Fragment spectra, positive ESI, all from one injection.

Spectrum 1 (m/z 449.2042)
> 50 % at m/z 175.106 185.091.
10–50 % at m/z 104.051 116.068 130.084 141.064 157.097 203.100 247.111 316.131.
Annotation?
[M+H]+ of C18H32N4O7S; a weak lead is CSCCC(NC(=O)C(NC(=O)C(N)C(C)O)C(C)O)C(=O)N1CCCC1C(=O)O or something close to it. Class: Carboxylic acids and derivatives. Observed at 1.8 min.
Peaks: 104.051: C4H10NS+ | 130.084: C6H12NO2+ | 141.064: C6H9N2O2+ | 157.097: C7H13N2O2+ | 175.106: C7H15N2O3+ | 185.091: C8H13N2O3+ | 203.100: C8H15N2O4+ | 247.111: C10H19N2O3S+ | 316.131: C13H22N3O4S+ (C5H11NO3 lost)
Possible structures for C18H32N4O7S [M+H]+ (probability): CSCCC(NC(=O)C(NC(=O)C(N)C(C)O)C(C)O)C(=O)N1CCCC1C(=O)O: 60% | not listed: 40%

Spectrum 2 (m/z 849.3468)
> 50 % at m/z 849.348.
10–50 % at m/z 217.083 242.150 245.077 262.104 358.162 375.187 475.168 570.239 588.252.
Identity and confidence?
Best ion formula, uncertain: C33H53N8O18+. Observed at 1.4 min.
Peaks: 217.083: C9H9N6O+ | 242.150: C11H20N3O3+ | 849.348: C33H53N8O18+ (precursor)

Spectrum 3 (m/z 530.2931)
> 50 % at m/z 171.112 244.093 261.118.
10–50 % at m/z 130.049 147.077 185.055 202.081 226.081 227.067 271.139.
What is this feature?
[M+H]+ of C22H39N7O8; a weak lead is CCC(C)C(N)C(=O)NCC(=O)NC(C(=O)NC(CC(N)=O)C(=O)NC(CCC(N)=O)C(=O)O)C(C)C or something close to it. Observed at 1.2 min.
Peaks: 130.049: C5H8NO3+ | 147.077: C5H11N2O3+ | 171.112: C8H15N2O2+ | 261.118: C9H17N4O5+
Possible structures for C22H39N7O8 [M+H]+ (probability): CCC(C)C(N)C(=O)NCC(=O)NC(C(=O)NC(CC(N)=O)C(=O)NC(CCC(N)=O)C(=O)O)C(C)C: 14% | CC(C)CC(N)C(=O)NCC(=O)NC(C(=O)NC(CC(N)=O)C(=O)NC(CCC(N)=O)C(=O)O)C(C)C (in silico): 3% | not listed: 83%

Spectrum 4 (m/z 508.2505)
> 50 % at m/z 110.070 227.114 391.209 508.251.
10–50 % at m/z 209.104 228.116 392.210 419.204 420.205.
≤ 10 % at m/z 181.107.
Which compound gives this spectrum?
C22H34N7O7+; most likely C22H33N7O7 as [M+H]+. No structure assigned. Class: Polypeptides. Observed at 2.2 min.
Peaks: 110.070: C5H8N3+ | 508.251: C22H34N7O7+ (precursor)
Possible structures for C22H33N7O7 [M+H]+ (probability): CC(C)CC(NC(=O)CNC(=O)C1CCC(=O)N1)C(=O)NC(Cc1cnc[nH]1)C(=O)NC(C)C(=O)O (in silico): 12% | CCC(C)C(NC(=O)CNC(=O)C1CCC(=O)N1)C(=O)NC(Cc1cnc[nH]1)C(=O)NC(C)C(=O)O (in silico): 7% | not listed: 81%

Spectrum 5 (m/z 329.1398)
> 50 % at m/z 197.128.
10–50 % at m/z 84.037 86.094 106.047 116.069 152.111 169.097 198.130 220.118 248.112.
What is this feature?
Fragments with one fitting formula: 116.069 C5H10NO2+. Observed at 1.5 min.

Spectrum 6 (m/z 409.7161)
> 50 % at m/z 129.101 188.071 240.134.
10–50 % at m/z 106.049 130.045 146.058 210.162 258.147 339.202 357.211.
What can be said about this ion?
Fragments with one fitting formula: 106.049 C3H8NO3+. Observed at 1.3 min.

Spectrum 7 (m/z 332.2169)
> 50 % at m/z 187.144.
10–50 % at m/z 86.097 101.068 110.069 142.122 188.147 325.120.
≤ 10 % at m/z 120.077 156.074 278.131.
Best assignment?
Best ion formula, uncertain: C15H30N3O5+. A better scan would help confirm this. Observed at 1.7 min.
Peaks: 86.097: C5H12N+ | 120.077: C3H10N3O2+ | 142.122: C8H16NO+ (C7H14N2O4 lost) | 187.144: C9H19N2O2+ (C6H11NO3 lost)

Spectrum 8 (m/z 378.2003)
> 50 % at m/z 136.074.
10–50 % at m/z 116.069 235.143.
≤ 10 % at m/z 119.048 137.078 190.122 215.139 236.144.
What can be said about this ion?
[M+H]+ of C19H27N3O5; probably Tyr-Val-Pro, CC(C)C(NC(=O)C(N)Cc1ccc(O)cc1)C(=O)N1CCCC1C(=O)O or a near isomer. Observed at 1.8 min.
Peaks: 116.069: C5H10NO2+ | 136.074: C8H10NO+ | 235.143: C13H19N2O2+ (C6H9NO3 lost)
Possible structures for C19H27N3O5 [M+H]+ (probability): Tyr-Val-Pro, CC(C)C(NC(=O)C(N)Cc1ccc(O)cc1)C(=O)N1CCCC1C(=O)O: 79% | not listed: 21%

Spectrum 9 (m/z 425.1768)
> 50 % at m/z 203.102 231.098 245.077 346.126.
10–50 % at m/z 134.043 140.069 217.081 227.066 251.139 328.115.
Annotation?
Not annotated. Observed at 2.0 min.

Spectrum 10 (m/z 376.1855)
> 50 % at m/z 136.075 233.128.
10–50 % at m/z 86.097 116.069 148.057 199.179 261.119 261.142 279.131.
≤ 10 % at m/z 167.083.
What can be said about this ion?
Best ion formula, uncertain: C19H26N3O5+. Observed at 1.6 min.
Peaks: 86.097: C5H12N+ | 116.069: C5H10NO2+ | 136.075: C8H10NO+ | 167.083: C13H11+ | 233.128: C13H17N2O2+ (C6H9NO3 lost) | 261.142: C11H21N2O5+ (C8H5N lost) | 279.131: C14H19N2O4+ (C5H7NO lost)
Possible structures for C19H25N3O5 [M+H]+ (probability): Pro-Tyr-Pro, O=C(NC(Cc1ccc(O)cc1)C(=O)N1CCCC1C(=O)O)C1CCCN1: 21% | Tyr-Pro-Pro, NC(Cc1ccc(O)cc1)C(=O)N1CCCC1C(=O)N1CCCC1C(=O)O: 10% | O=C(NC(Cc1cccc(O)c1)C(=O)N1CCCC1C(=O)O)C1CCCN1 (in silico): 3% | not listed: 66%

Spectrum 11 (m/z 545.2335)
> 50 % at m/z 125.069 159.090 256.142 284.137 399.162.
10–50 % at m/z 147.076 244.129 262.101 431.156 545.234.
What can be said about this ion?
C25H33N6O8+; most likely C25H32N6O8 as [M+H]+. No structure assigned. A better scan would help confirm this. Observed at 1.8 min.
Peaks: 125.069: C6H9N2O+ | 147.076: C5H11N2O3+ | 159.090: C10H11N2+ | 244.129: C10H18N3O4+ | 256.142: C15H18N3O+ | 262.101: C9H16N3O6+ | 284.137: C16H18N3O2+ | 545.234: C25H33N6O8+ (precursor)
Possible structures for C25H32N6O8 [M+H]+ (probability): NC(=O)CCC(NC(=O)C(CC(=O)O)NC(=O)C(Cc1c[nH]c2ccccc12)NC(=O)C1CCCN1)C(=O)O (in silico): 18% | not listed: 82%

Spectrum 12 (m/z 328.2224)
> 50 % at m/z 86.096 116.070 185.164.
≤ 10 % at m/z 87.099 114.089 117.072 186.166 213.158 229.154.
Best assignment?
[M+H]+ of C16H29N3O4; a weak lead is Leu-Val-Pro, CC(C)CC(N)C(=O)NC(C(=O)N1CCCC1C(=O)O)C(C)C or something close to it. Observed at 2.0 min.
Peaks: 86.096: C5H12N+ | 116.070: C5H10NO2+ | 185.164: C10H21N2O+ (C6H9NO3 lost) | 213.158: C11H21N2O2+ (C5H9NO2 lost) | 229.154: C11H21N2O3+ (C5H9NO lost)
Possible structures for C16H29N3O4 [M+H]+ (probability): Ile-Val-Pro, CCC(C)C(N)C(=O)NC(C(=O)N1CCCC1C(=O)O)C(C)C: 10% | Val-Ile-Pro, CCC(C)C(NC(=O)C(N)C(C)C)C(=O)N1CCCC1C(=O)O: 8% | Leu-Val-Pro, CC(C)CC(N)C(=O)NC(C(=O)N1CCCC1C(=O)O)C(C)C: 6% | Val-Leu-Pro, CC(C)CC(NC(=O)C(N)C(C)C)C(=O)N1CCCC1C(=O)O: 4% | not listed: 72%

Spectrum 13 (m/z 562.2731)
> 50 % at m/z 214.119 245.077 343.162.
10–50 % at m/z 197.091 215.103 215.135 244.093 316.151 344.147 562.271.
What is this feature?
C23H40N5O11+; most likely C23H39N5O11 as [M+H]+. No structure assigned. Observed at 1.2 min.
Peaks: 197.091: C9H13N2O3+ | 215.103: C9H15N2O4+ | 562.271: C23H40N5O11+ (precursor)

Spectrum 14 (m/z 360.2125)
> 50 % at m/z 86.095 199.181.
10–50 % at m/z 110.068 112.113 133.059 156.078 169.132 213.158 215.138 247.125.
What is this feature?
Best ion formula, uncertain: C16H30N3O6+. Observed at 1.3 min.
Peaks: 86.095: C5H12N+ | 133.059: C4H9N2O3+ | 169.132: C9H17N2O+ (C7H13NO5 lost) | 213.158: C11H21N2O2+ (C5H9NO4 lost) | 215.138: C10H19N2O3+ (C6H11NO3 lost) | 247.125: C10H19N2O5+ (C6H11NO lost)
Possible structures for C16H29N3O6 [M+H]+ (probability): Leu-Leu-Asp, CC(C)CC(N)C(=O)NC(CC(C)C)C(=O)NC(CC(=O)O)C(=O)O: 14% | Ile-Leu-Asp, CCC(C)C(N)C(=O)NC(CC(C)C)C(=O)NC(CC(=O)O)C(=O)O: 10% | Ile-Ile-Asp, CCC(C)C(N)C(=O)NC(C(=O)NC(CC(=O)O)C(=O)O)C(C)CC: 6% | Leu-Asp-Leu, CC(C)CC(N)C(=O)NC(CC(=O)O)C(=O)NC(CC(C)C)C(=O)O: 4% | Leu-Ile-Asp, CCC(C)C(NC(=O)C(N)CC(C)C)C(=O)NC(CC(=O)O)C(=O)O: 4% | not listed: 62%

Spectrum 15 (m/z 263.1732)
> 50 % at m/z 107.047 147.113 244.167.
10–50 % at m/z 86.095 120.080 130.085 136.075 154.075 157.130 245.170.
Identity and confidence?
Fragments with one fitting formula: 120.080 C8H10N+, 86.095 C5H12N+. Commonly read as 120.080 (phenylalanine immonium), 86.095 (leucine or isoleucine immonium), though other structures fit. Observed at 2.2 min.

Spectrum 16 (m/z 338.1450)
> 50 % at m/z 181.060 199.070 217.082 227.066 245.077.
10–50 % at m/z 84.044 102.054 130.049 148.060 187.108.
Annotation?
Fragments with one fitting formula: 130.049 C5H8NO3+, 102.054 C4H8NO2+, 84.044 C4H6NO+. Commonly read as 84.044 (glutamate or glutamine fragment), though other structures fit. Observed at 1.4 min.

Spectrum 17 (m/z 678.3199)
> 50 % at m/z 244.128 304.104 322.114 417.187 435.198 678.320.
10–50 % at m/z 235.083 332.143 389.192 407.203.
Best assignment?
Best ion formula, uncertain: C29H44N9O10+. Observed at 1.8 min.

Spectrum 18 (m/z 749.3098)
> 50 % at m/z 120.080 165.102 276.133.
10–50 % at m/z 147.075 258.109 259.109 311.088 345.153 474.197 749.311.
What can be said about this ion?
Best ion formula, uncertain: C32H45N8O13+. Observed at 1.8 min.
Peaks: 120.080: C8H10N+ | 147.075: C5H11N2O3+ | 165.102: C9H13N2O+ | 276.133: C14H18N3O3+ | 749.311: C32H45N8O13+ (precursor)
Possible structures for C32H44N8O13 [M+H]+ (probability): C=C(NC(=O)C(CCC(N)=O)NC(=O)C(N)Cc1ccccc1)C(=O)NC(CCC(=O)O)C(=O)NC(CCC(=O)O)C(=O)NC(CCC(N)=O)C(=O)O (in silico): 12% | not listed: 88%

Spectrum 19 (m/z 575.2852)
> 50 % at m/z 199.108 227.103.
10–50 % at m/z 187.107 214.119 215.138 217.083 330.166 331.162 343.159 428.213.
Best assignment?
[M+H]+ of C27H38N6O8; a weak lead is NC(=O)CCC(NC(=O)C1CCCN1C(=O)C1CCCN1C(=O)C(N)Cc1ccccc1)C(=O)NC(CO)C(=O)O or something close to it. Class: Polypeptides. A better scan would help confirm this. Observed at 1.6 min.
Peaks: 187.107: C8H15N2O3+ | 199.108: C9H15N2O3+ | 215.138: C10H19N2O3+ | 331.162: C18H23N2O4+ | 343.159: C14H23N4O6+
Possible structures for C27H38N6O8 [M+H]+ (probability): NC(=O)CCC(NC(=O)C1CCCN1C(=O)C1CCCN1C(=O)C(N)Cc1ccccc1)C(=O)NC(CO)C(=O)O: 59% | not listed: 41%

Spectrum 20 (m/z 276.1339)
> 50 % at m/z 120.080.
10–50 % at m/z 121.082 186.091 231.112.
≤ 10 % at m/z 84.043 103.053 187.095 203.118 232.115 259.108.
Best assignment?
[M+H]+ of C14H17N3O3; a weak lead is Cyclo(S-Phe-S-Gln), NC(=O)CCC1NC(=O)C(Cc2ccccc2)NC1=O or something close to it. Observed at 1.4 min.
Peaks: 84.043: C4H6NO+ (C10H12N2O2 lost) | 103.053: C8H7+ (C6H11N3O3 lost) | 120.080: C8H10N+ (C6H8N2O3 lost) | 186.091: C12H12NO+ (C2H6N2O2 lost) | 231.112: C13H15N2O2+ (CH3NO lost)
Possible structures for C14H17N3O3 [M+H]+ (probability): Cyclo(S-Phe-S-Gln), NC(=O)CCC1NC(=O)C(Cc2ccccc2)NC1=O: 66% | not listed: 34%

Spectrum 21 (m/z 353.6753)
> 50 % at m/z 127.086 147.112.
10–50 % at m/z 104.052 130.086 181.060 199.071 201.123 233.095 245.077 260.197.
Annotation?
Unknown. Observed at 1.4 min.

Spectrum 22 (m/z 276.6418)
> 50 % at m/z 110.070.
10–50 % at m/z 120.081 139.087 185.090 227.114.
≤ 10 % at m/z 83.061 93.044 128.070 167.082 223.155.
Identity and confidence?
No annotation. Observed at 1.6 min.

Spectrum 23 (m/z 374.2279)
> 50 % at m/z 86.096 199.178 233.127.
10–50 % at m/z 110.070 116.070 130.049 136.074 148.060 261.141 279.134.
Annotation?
Best ion formula, uncertain: C17H32N3O6+. Observed at 1.6 min.
Peaks: 86.096: C5H12N+ | 110.070: C5H8N3+ | 116.070: C5H10NO2+ | 130.049: C5H8NO3+ | 136.074: C8H10NO+ | 148.060: C5H10NO4+ | 199.178: C11H23N2O+ (C6H9NO5 lost) | 261.141: C11H21N2O5+ (C6H11NO lost) | 279.134: C14H19N2O4+ (C3H13NO2 lost)
Possible structures for C17H31N3O6 [M+H]+ (probability): Leu-Leu-Glu, CC(C)CC(N)C(=O)NC(CC(C)C)C(=O)NC(CCC(=O)O)C(=O)O: 21% | Ile-Ile-Glu, CCC(C)C(N)C(=O)NC(C(=O)NC(CCC(=O)O)C(=O)O)C(C)CC: 15% | Ile-Leu-Glu, CCC(C)C(N)C(=O)NC(CC(C)C)C(=O)NC(CCC(=O)O)C(=O)O: 8% | Leu-Ile-Glu, CCC(C)C(NC(=O)C(N)CC(C)C)C(=O)NC(CCC(=O)O)C(=O)O: 4% | not listed: 52%

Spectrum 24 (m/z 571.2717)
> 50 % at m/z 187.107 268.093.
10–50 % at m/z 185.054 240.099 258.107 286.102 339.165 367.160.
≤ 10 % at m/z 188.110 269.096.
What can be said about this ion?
C24H39N6O10+; most likely C24H38N6O10 as [M+H]+. No structure assigned. Observed at 2.1 min.
Peaks: 185.054: C7H9N2O4+ | 187.107: C8H15N2O3+ | 258.107: C10H16N3O5+ | 286.102: C11H16N3O6+

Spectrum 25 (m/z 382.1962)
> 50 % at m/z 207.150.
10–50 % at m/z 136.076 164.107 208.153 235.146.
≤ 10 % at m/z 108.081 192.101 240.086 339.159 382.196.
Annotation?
Best ion formula, uncertain: C18H28N3O6+. Observed at 1.6 min.
Peaks: 108.081: C7H10N+ | 136.076: C8H10NO+ | 164.107: C10H14NO+ | 192.101: C11H14NO2+ (C7H14N2O4 lost) | 207.150: C12H19N2O+ (C6H9NO5 lost) | 240.086: C11H14NO5+ (C7H14N2O lost) | 382.196: C18H28N3O6+ (precursor)

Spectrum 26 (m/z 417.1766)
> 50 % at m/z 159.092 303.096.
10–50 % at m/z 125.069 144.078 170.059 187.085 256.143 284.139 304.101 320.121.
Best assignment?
[M+H]+ of C20H24N4O6; probably O=C(O)CC(NC(=O)C(Cc1c[nH]c2ccccc12)NC(=O)C1CCCN1)C(=O)O or a near isomer. Observed at 2.0 min.
Peaks: 125.069: C6H9N2O+ | 159.092: C10H11N2+ | 170.059: C11H8NO+ | 187.085: C11H11N2O+ | 256.143: C15H18N3O+ (C5H7NO5 lost) | 303.096: C15H15N2O5+ (C5H10N2O lost) | 320.121: C15H18N3O5+ (C5H7NO lost)
Possible structures for C20H24N4O6 [M+H]+ (probability): O=C(O)CC(NC(=O)C(Cc1c[nH]c2ccccc12)NC(=O)C1CCCN1)C(=O)O: 74% | not listed: 26%

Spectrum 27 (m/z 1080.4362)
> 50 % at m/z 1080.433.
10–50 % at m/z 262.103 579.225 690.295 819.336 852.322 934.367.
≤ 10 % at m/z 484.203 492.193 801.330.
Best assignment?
Precursor loses C6H10O4 to 934.367. Observed at 1.5 min.

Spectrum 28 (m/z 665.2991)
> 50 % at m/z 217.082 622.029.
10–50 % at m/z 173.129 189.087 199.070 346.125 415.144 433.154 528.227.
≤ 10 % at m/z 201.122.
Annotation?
C26H45N6O14+; most likely C26H44N6O14 as [M+H]+. No structure assigned. Observed at 1.3 min.
Peaks: 173.129: C8H17N2O2+ | 201.122: C9H17N2O3+

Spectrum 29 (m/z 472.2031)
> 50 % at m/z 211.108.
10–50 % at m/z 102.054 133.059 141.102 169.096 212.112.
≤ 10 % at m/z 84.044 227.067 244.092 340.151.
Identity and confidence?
Best ion formula, uncertain: C19H30N5O9+. Observed at 1.3 min.
Peaks: 84.044: C4H6NO+ | 102.054: C4H8NO2+ | 133.059: C4H9N2O3+ | 141.102: C7H13N2O+ | 169.096: C8H13N2O2+ | 211.108: C10H15N2O3+ | 244.092: C9H14N3O5+

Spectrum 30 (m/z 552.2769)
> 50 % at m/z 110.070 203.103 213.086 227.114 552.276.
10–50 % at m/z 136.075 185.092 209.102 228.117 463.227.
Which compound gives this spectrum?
C24H38N7O8+; most likely C24H37N7O8 as [M+H]+. No structure assigned. Observed at 1.6 min.
Peaks: 110.070: C5H8N3+ | 136.075: C8H10NO+ | 185.092: C8H13N2O3+ | 203.103: C9H11N6+ | 463.227: C21H31N6O6+ (C3H7NO2 lost) | 552.276: C24H38N7O8+ (precursor)

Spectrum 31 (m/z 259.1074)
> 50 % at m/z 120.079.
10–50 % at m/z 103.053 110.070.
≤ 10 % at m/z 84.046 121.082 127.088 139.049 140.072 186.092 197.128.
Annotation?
Best ion formula, uncertain: C14H15N2O3+. Observed at 1.4 min.
Peaks: 103.053: C8H7+ (C6H8N2O3 lost) | 120.079: C8H10N+ (C6H5NO3 lost) | 139.049: C6H7N2O2+ (C8H8O lost)

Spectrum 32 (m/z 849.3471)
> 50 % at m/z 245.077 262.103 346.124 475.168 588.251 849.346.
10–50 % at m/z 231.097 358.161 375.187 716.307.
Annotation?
Best ion formula, uncertain: C33H53N8O18+. Observed at 2.0 min.

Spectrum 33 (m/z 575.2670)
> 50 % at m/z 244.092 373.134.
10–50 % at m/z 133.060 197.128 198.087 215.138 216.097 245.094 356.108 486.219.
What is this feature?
Best ion formula, uncertain: C23H39N6O11+. Observed at 1.2 min.
Peaks: 133.060: C4H9N2O3+ | 197.128: C10H17N2O2+ | 198.087: C8H12N3O3+ | 215.138: C10H19N2O3+ | 216.097: C8H14N3O4+ | 244.092: C9H14N3O5+ | 356.108: C14H18N3O8+ | 373.134: C14H21N4O8+ | 486.219: C20H32N5O9+ (C3H7NO2 lost)

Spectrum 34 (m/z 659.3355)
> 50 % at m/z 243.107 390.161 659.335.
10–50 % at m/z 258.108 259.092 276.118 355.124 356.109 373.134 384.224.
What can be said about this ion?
C27H47N8O11+; most likely C27H46N8O11 as [M+H]+. No structure assigned. Observed at 1.9 min.
Peaks: 373.134: C14H21N4O8+ | 659.335: C27H47N8O11+ (precursor)
Possible structures for C27H46N8O11 [M+H]+ (probability): CCC(C)C(N)C(=O)NCC(=O)NC(C(=O)NC(CC(N)=O)C(=O)NC(CCC(N)=O)C(=O)NC(CCC(=O)O)C(=O)O)C(C)C (in silico): 16% | not listed: 84%

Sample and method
Organism or sample type: Staphylococcus aureus
Mass spectrometer: impact
Study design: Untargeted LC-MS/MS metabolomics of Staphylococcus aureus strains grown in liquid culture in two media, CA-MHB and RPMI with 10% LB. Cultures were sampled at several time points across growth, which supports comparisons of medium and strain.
Time: 1.5 h
Method: positive polarity, MS2
Medium: CA-MHB
Strain: LAC
Study: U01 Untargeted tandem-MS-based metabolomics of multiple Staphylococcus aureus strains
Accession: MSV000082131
